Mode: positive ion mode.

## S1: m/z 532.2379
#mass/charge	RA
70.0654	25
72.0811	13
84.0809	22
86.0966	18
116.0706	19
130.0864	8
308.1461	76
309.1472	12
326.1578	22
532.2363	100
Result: Fragments with one fitting formula: 130.0864 C6H12NO2+, 116.0706 C5H10NO2+, 86.0966 C5H12N+, 84.0809 C5H10N+, 72.0811 C4H10N+, 70.0654 C4H8N+. Commonly read as 86.0966 (leucine or isoleucine immonium), 84.0809 (lysine or pipecolate immonium), 70.0654 (proline immonium), though other structures fit. RT = 2.0 min

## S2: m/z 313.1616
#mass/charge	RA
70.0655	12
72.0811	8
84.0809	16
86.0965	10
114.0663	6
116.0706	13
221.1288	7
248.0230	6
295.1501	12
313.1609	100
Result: Fragments with one fitting formula: 116.0706 C5H10NO2+, 86.0965 C5H12N+, 84.0809 C5H10N+, 72.0811 C4H10N+, 70.0655 C4H8N+. Commonly read as 86.0965 (leucine or isoleucine immonium), 84.0809 (lysine or pipecolate immonium), 70.0655 (proline immonium), though other structures fit. RT = 2.0 min

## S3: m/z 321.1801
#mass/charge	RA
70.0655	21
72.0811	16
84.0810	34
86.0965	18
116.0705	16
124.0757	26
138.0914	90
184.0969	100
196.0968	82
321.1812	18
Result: Fragments with one fitting formula: 138.0914 C8H12NO+, 124.0757 C7H10NO+, 116.0705 C5H10NO2+, 86.0965 C5H12N+, 84.0810 C5H10N+, 72.0811 C4H10N+, 70.0655 C4H8N+. Commonly read as 86.0965 (leucine or isoleucine immonium), 84.0810 (lysine or pipecolate immonium), 70.0655 (proline immonium), though other structures fit. Ranked ion formulas (unconfirmed): C17H25N2O4+, score 0.42. RT = 2.0 min

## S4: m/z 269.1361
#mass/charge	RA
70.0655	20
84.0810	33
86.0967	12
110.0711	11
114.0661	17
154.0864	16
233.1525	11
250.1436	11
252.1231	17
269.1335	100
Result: Fragments with one fitting formula: 114.0661 C4H8N3O+, 110.0711 C5H8N3+, 86.0967 C5H12N+, 84.0810 C5H10N+, 70.0655 C4H8N+. Commonly read as 110.0711 (histidine immonium), 86.0967 (leucine or isoleucine immonium), 84.0810 (lysine or pipecolate immonium), though other structures fit. Ranked ion formulas (unconfirmed): C10H17N6O3+, score 0.47. RT = 2.0 min

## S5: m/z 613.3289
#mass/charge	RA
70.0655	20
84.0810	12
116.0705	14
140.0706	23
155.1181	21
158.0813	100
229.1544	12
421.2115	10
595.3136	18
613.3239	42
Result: Fragments with one fitting formula: 158.0813 C7H12NO3+, 155.1181 C8H15N2O+, 116.0705 C5H10NO2+, 84.0810 C5H10N+, 70.0655 C4H8N+. Commonly read as 70.0655 (proline immonium), though other structures fit. RT = 2.0 min

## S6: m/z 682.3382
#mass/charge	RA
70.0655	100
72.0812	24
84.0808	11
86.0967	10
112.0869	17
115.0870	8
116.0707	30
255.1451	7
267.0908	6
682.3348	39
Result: Fragments with one fitting formula: 116.0707 C5H10NO2+, 115.0870 C5H11N2O+, 112.0869 C5H10N3+, 86.0967 C5H12N+, 84.0808 C5H10N+, 72.0812 C4H10N+, 70.0655 C4H8N+. Commonly read as 70.0655 (proline immonium), though other structures fit. RT = 2.0 min

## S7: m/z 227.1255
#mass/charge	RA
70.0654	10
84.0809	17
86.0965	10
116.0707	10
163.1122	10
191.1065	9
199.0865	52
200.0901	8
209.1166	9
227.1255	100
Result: Fragments with one fitting formula: 86.0965 C5H12N+, 84.0809 C5H10N+, 70.0654 C4H8N+. Commonly read as 86.0965 (leucine or isoleucine immonium), 84.0809 (lysine or pipecolate immonium), 70.0654 (proline immonium), though other structures fit. RT = 2.0 min

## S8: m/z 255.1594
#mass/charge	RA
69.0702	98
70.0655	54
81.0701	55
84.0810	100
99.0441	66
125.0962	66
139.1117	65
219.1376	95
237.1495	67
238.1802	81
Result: Neutral losses: H2O to 237.1495, 2 H2O to 219.1376. Fragments with one fitting formula: 139.1117 C9H15O+, 125.0962 C8H13O+, 99.0441 C5H7O2+, 84.0810 C5H10N+, 81.0701 C6H9+, 70.0655 C4H8N+, 69.0702 C5H9+. Commonly read as 84.0810 (lysine or pipecolate immonium), 70.0655 (proline immonium), though other structures fit. RT = 2.0 min

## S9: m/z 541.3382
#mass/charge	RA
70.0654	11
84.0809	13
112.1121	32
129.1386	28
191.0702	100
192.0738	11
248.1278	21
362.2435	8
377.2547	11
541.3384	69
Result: Likely formula C30H44N4O5 ([M+H]+, ion C30H45N4O5+). Estimated probability 0.89. RT = 2.0 min.
Assigned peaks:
- 541.3384 C30H45N4O5+ (precursor)
- 377.2547 C20H33N4O3+
- 362.2435 C20H32N3O3+
- 248.1278 C14H18NO3+
- 191.0702 C11H11O3+
- 129.1386 C7H17N2+
- 112.1121 C7H14N+
- 84.0809 C5H10N+
- 70.0654 C4H8N+

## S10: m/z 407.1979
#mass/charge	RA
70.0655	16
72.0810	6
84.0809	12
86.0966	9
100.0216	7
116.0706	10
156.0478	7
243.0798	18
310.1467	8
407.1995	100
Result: Fragments with one fitting formula: 116.0706 C5H10NO2+, 86.0966 C5H12N+, 84.0809 C5H10N+, 72.0810 C4H10N+, 70.0655 C4H8N+. Commonly read as 86.0966 (leucine or isoleucine immonium), 84.0809 (lysine or pipecolate immonium), 70.0655 (proline immonium), though other structures fit. RT = 2.0 min

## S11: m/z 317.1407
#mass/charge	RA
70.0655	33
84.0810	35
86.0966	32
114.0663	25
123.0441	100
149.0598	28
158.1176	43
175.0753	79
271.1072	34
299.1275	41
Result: Fragments with one fitting formula: 123.0441 C7H7O2+, 86.0966 C5H12N+, 84.0810 C5H10N+, 70.0655 C4H8N+. Commonly read as 86.0966 (leucine or isoleucine immonium), 84.0810 (lysine or pipecolate immonium), 70.0655 (proline immonium), though other structures fit. Ranked ion formulas (unconfirmed): C17H22N2O2P+, score 0.79. Top candidate: [M+H]+ of C17H21N2O2P. RT = 2.0 min

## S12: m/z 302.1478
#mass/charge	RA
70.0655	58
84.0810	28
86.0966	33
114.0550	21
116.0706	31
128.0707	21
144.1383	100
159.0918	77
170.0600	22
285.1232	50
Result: Best ion formula, uncertain: C16H20N3O3+. This scan alone may not settle the call. Estimated probability 0.82. RT = 2.0 min.
Assigned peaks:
- 285.1232 C16H17N2O3+ (loss of NH3)
- 170.0600 C11H8NO+
- 159.0918 C10H11N2+
- 128.0707 C6H10NO2+
- 116.0706 C5H10NO2+
- 114.0550 C5H8NO2+
- 86.0966 C5H12N+
- 84.0810 C5H10N+
- 70.0655 C4H8N+

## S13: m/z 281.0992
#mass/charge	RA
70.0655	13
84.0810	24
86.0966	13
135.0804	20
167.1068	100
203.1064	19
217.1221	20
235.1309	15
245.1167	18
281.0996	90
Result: Best ion formula, uncertain: C10H21N2O3S2+. The call may need more than this one scan. Estimated probability 0.55. RT = 2.1 min.
Assigned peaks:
- 281.0996 C10H21N2O3S2+ (precursor)
- 167.1068 C10H15O2+
- 135.0804 C9H11O+
- 86.0966 C5H12N+
- 84.0810 C5H10N+
- 70.0655 C4H8N+

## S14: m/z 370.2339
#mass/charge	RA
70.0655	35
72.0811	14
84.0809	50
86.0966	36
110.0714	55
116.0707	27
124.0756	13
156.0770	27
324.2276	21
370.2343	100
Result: Best ion formula, uncertain: C18H32N3O5+. This scan alone may not settle the call. Estimated probability 0.82. RT = 2.1 min.
Assigned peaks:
- 370.2343 C18H32N3O5+ (precursor)
- 324.2276 C17H30N3O3+ (loss of CH2O2)
- 156.0770 C6H10N3O2+
- 124.0756 C7H10NO+
- 116.0707 C5H10NO2+
- 110.0714 C5H8N3+
- 86.0966 C5H12N+
- 84.0809 C5H10N+
- 72.0811 C4H10N+
- 70.0655 C4H8N+

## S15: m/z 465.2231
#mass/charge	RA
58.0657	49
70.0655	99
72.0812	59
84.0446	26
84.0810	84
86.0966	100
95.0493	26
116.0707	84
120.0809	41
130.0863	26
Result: Fragments with one fitting formula: 130.0863 C6H12NO2+, 120.0809 C8H10N+, 116.0707 C5H10NO2+, 95.0493 C6H7O+, 86.0966 C5H12N+, 84.0810 C5H10N+, 84.0446 C4H6NO+, 72.0812 C4H10N+, 70.0655 C4H8N+, 58.0657 C3H8N+. Commonly read as 120.0809 (phenylalanine immonium), 86.0966 (leucine or isoleucine immonium), 84.0810 (lysine or pipecolate immonium), though other structures fit. Ranked ion formulas (unconfirmed): C23H33N2O8+, score 0.45. RT = 2.1 min

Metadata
Organism or sample type: Mus musculus
Instrument: Q Exactive
Study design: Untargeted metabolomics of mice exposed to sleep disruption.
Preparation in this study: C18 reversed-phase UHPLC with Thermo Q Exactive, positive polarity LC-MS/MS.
Treatment: sleep disruption (group not specified)
Strain: C57BL/6N
Method: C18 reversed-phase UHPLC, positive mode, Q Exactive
Data set: ONR MouseStudy
